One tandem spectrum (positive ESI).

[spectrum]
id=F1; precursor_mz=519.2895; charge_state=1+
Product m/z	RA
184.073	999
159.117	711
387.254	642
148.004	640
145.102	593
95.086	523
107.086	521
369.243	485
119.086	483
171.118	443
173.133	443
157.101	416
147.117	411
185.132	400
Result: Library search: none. No confident formula. Low-mass fragments fit 173.133 C13H17+, 171.118 C13H15+, 159.117 C12H15+, 157.101 C12H13+, 147.117 C11H15+, 145.102 C11H13+, 119.086 C9H11+, 107.086 C8H11+, 95.086 C7H11+. Elutes at 3.4 min.

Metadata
Source: Mus musculus
MS platform: Q Exactive
Study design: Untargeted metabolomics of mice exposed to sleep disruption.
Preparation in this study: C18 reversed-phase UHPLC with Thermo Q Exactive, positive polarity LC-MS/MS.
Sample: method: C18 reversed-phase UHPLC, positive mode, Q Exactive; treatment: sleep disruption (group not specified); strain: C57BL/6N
Dataset: ONR MouseStudy
Accession: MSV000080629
